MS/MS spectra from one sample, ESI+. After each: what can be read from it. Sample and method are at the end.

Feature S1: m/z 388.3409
major (above 20% of base peak): 129.0544 [C6H9O3+], 259.1908 [C14H27O4+ (piece *OC(=O)CCCCC(=O)OCC(CC)CCCC)], 371.3155 [C22H43O4+ (loss of NH3)]
moderate (5-20%): 101.0598 [C5H9O2+], 111.0436 [C6H7O2+], 147.0647 [C6H11O4+], 241.1791, 388.3410 [precursor]
minor (below 5%): 55.0575, 57.0718, 71.0865, 83.0499, 370.1453, 371.2318
Call: Likely Di(2-ethylhexyl) adipate, CCCCC(CC)COC(=O)CCCCC(=O)OCC(CC)CCCC (C22H42O4, [M+NH4]+). Class: Fatty Acyls. Estimated probability 0.85. Eluted at 3.5 min.
Chance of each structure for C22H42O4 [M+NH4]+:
- Di(2-ethylhexyl) adipate, CCCCC(CC)COC(=O)CCCCC(=O)OCC(CC)CCCC, p=0.85
- Dioctyl adipate, CCCCCCCCOC(=O)CCCCC(=O)OCCCCCCCC, p=0.07
- none of these, p=0.08

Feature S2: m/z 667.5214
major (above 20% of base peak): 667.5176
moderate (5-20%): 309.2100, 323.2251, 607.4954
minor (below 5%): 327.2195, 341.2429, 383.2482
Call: Formula candidates: C36H77O6P2+ (score 0.08, explains 100%). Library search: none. Eluted at 3.3 min.

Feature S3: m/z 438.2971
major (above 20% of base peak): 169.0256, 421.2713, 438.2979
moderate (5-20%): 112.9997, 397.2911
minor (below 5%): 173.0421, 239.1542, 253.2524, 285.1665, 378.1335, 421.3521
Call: Losses from the precursor: NH3 to 421.2713. Formula candidates: C21H45NO6P+ (score 0.72, explains 75%); C26H41NNaO3+ (score 0.12, explains 72%). Under C21H45NO6P+: main product ions: 421.2713 C21H42O6P+, 169.0256 C4H10O5P+, 112.9997 CH6O4P+. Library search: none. Eluted at 3.4 min.

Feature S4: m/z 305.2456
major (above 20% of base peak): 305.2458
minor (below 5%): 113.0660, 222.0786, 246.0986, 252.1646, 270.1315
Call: Best ion formula, uncertain: C20H33O2+. This scan alone may not settle the call. Eluted at 3.1 min.

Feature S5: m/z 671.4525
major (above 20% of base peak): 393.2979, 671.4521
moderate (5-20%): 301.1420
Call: Best ion formula, uncertain: C38H64NaO8+. Estimated probability 0.69. Eluted at 3.5 min.

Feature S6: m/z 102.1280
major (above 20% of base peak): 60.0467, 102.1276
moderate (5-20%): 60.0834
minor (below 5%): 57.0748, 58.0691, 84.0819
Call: Best ion formula, uncertain: C6H16N+. Eluted at 3.2 min.

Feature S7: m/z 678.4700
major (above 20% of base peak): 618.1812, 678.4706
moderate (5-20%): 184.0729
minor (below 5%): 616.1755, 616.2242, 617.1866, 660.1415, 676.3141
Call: Best ion formula, uncertain: C35H69NO9P+. Eluted at 3.5 min.

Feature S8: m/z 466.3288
major (above 20% of base peak): 294.3162 [C20H40N+ (loss of C3H9O6P)], 466.3281 [precursor]
moderate (5-20%): 239.1497, 312.3285, 448.3199 [C23H47NO5P+ (loss of H2O)]
minor (below 5%): 117.0874, 133.0861, 155.0121, 267.1880, 302.1411, 318.9417, 392.2883, 413.3582, 423.2710, 423.3054, 448.3576, 449.3642, 449.4028
Call: Likely the lipid LPE O-18:1 (C23H48NO6P, [M+H]+). This scan alone may not settle the call. Estimated probability 0.79. Eluted at 3.0 min.

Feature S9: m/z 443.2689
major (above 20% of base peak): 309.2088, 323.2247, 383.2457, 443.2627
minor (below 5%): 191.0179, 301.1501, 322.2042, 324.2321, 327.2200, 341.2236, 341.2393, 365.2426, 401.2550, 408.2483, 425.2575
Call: Losses from the precursor: C2H4O2 to 383.2457. Formula candidates: C21H39N4O4S+ (score 0.11, explains 91%). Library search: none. Eluted at 3.3 min.

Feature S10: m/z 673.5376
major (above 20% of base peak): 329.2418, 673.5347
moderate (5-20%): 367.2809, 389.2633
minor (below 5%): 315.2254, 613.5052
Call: Formula candidates: C37H73N2O8+ (score 0.11, explains 94%). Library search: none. Eluted at 3.2 min.

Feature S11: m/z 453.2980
major (above 20% of base peak): 327.2885 [C20H39O3+ (loss of C2H7O4P)]
moderate (5-20%): 435.2983
minor (below 5%): 59.0638, 123.1136, 191.1460, 255.2101, 271.2613, 282.2249, 367.2855, 379.2326, 391.2711, 400.3230, 418.3415, 435.2781, 435.3477, 436.2485, 436.3776, 451.7184
Call: Likely formula C22H45O7P ([M+H]+, ion C22H46O7P+). This scan alone may not settle the call. Estimated probability 0.70. Eluted at 3.3 min.

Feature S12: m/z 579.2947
major (above 20% of base peak): 301.1407 [C16H22NaO4+], 579.2936 [precursor]
minor (below 5%): 184.0735, 301.0769, 505.2299
Call: Best ion formula, uncertain: C32H44NaO8+. This scan alone may not settle the call. Estimated probability 0.86. Eluted at 3.2 min.

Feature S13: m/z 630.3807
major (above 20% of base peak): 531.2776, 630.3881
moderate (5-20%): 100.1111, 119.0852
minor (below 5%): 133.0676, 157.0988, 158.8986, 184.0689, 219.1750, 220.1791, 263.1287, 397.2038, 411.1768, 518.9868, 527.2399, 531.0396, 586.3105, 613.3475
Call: By mass alone: 119.0852 C9H11+, 100.1111 C6H14N+. Formula: undetermined. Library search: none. Eluted at 3.1 min.

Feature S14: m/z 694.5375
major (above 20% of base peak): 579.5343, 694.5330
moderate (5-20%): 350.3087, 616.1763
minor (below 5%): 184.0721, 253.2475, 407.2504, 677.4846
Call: Best ion formula, uncertain: C37H77NO8P+. Eluted at 3.2 min.

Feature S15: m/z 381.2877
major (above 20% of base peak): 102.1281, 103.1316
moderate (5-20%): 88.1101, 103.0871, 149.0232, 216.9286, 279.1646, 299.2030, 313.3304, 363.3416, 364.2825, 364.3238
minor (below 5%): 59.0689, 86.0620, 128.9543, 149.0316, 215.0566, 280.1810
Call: By mass alone: 103.0871 C4H11N2O+, 102.1281 C6H16N+. Formula: undetermined. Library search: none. Eluted at 3.0 min.

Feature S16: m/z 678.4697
major (above 20% of base peak): 678.4726 [precursor]
moderate (5-20%): 184.0725 [C5H15NO4P+], 618.1834
minor (below 5%): 559.1655, 617.1888, 676.3095
Call: Tentatively the lipid PC 27:1;O (C35H68NO9P, [M+H]+). This scan alone may not settle the call. Estimated probability 0.63. Eluted at 3.1 min.

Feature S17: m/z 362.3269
major (above 20% of base peak): 253.2535 [C17H33O+ (loss of C3H11NO3)], 327.2903 [C20H39O3+ (loss of H2O + NH3)], 345.3011 [C20H41O4+ (loss of NH3)]
moderate (5-20%): 271.2628 [C17H35O2+ (loss of C3H9NO2)], 362.3271 [precursor]
minor (below 5%): 57.0708, 71.0870, 81.0705, 83.0860, 85.1015, 95.0843, 97.1012, 109.1000, 123.1160, 137.1337, 235.2406, 295.2233, 309.2437
Call: Likely the lipid MG 17:0 (C20H40O4, [M+NH4]+). Estimated probability 0.83. Eluted at 3.2 min.

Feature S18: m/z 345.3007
major (above 20% of base peak): 253.2509 [C17H33O+ (loss of C3H8O3)], 327.2890 [C20H39O3+ (loss of H2O)], 345.3001 [precursor]
moderate (5-20%): 57.0719, 71.0871, 271.2645 [C17H35O2+ (loss of C3H6O2)]
minor (below 5%): 81.0707, 83.0868, 85.1029, 95.0860 [C7H11+], 97.1023, 109.0998, 123.1171, 137.1333, 235.2410, 326.2539, 328.0823, 329.0012
Call: Tentatively the lipid MG 17:0 (C20H40O4, [M+H]+). Estimated probability 0.62. Eluted at 3.2 min.

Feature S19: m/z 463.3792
major (above 20% of base peak): 445.3691 [C29H49O3+ (loss of H2O)], 463.3803 [precursor]
moderate (5-20%): 139.0780, 177.0868, 179.0672, 399.3816, 403.3579 [C27H47O2+ (loss of C2H4O2)], 409.3347, 417.3705 [C28H49O2+ (loss of CH2O2)], 427.3516, 446.3899
minor (below 5%): 149.0909, 177.0966, 184.0679, 342.0116, 386.3374, 446.1243, 446.2051
Call: Best ion formula, uncertain: C29H51O4+. This scan alone may not settle the call. Estimated probability 0.72. Eluted at 3.5 min.
Chance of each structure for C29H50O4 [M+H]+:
- CC(=O)C12OC(C)(CCCC(C)CCCC(C)CCCC(C)C)CCC1(O)C(=O)C(C)=C2C, p=0.08
- Alpha-Tocospiro A, CC(=O)C1(O)C(C)=C(C)C(=O)C12CCC(C)(CCCC(C)CCCC(C)CCCC(C)C)O2, p=0.05
- CC1=C(C)C(=O)C2(CCC(C)(O)CCCC(C)CCCC(C)CCCC(C)C)OC2(C)C1=O, p=0.03
- none of these, p=0.84

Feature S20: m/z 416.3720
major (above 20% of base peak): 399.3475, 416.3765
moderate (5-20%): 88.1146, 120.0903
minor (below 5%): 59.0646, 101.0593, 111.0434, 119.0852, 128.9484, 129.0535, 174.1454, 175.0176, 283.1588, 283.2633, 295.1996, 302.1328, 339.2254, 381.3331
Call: Losses from the precursor: H2O + NH3 to 381.3331. By mass alone: 119.0852 C9H11+. Formula: undetermined. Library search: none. Eluted at 3.5 min.

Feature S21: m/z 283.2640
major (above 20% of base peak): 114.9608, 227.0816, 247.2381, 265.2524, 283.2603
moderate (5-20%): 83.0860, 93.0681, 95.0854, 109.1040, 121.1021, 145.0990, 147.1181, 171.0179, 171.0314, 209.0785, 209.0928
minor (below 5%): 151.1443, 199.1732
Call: Losses from the precursor: H2O to 265.2524. By mass alone: 95.0854 C7H11+, 83.0860 C6H11+. Formula: undetermined. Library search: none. Eluted at 3.1 min.

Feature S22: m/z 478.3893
major (above 20% of base peak): 88.1124 [C5H14N+], 478.3868 [precursor]
moderate (5-20%): 443.3634
minor (below 5%): 59.0622, 88.0757 [C4H10NO+], 165.0878, 167.9882, 183.1746, 309.2127, 311.2913, 371.1104, 396.1725, 419.3108, 443.2755, 443.3472, 461.2045, 461.2678, 461.3491
Call: Ion formula C29H52NO4+; adduct and structure open. This scan alone may not settle the call. Estimated probability 0.95. Eluted at 3.2 min.

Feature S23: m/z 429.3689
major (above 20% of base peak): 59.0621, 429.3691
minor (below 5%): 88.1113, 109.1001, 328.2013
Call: Ion formula C24H49N2O4+; adduct and structure open. This ion alone may not settle the call. Eluted at 3.4 min.

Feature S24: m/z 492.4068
major (above 20% of base peak): 102.1276 [C6H16N+], 492.4026 [precursor]
minor (below 5%): 60.0824, 100.1162, 101.1057, 102.0935, 149.0216, 301.1318, 301.1465, 369.0132, 391.2782, 411.0962, 432.2469, 475.1679
Call: Best ion formula, uncertain: C30H54NO4+. This scan alone may not settle the call. Estimated probability 0.68. Eluted at 3.4 min.

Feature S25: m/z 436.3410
major (above 20% of base peak): 149.0221 [C8H5O3+], 391.2843 [C24H39O4+ (loss of C2H7N)], 436.3427 [precursor]
moderate (5-20%): 167.0323, 279.1583 [C16H23O4+ (loss of C10H23N)], 377.1299, 395.0987, 401.3391, 419.3259
minor (below 5%): 195.1233, 217.0521, 261.0395, 264.9626, 329.2440, 335.2325, 401.3059 [C26H41O3+ (loss of H2O + NH3)], 418.3611, 419.3742
Call: Likely formula C26H42O4 ([M+NH4]+, ion C26H46NO4+). Class: Benzene and substituted derivatives. This scan alone may not settle the call. Estimated probability 0.85. Eluted at 3.4 min.

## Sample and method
Organism or sample type: Mus musculus
Strain: C57BL/6
Material: plasma
Treatment: high-fat diet
Time: 16 weeks of age
Project: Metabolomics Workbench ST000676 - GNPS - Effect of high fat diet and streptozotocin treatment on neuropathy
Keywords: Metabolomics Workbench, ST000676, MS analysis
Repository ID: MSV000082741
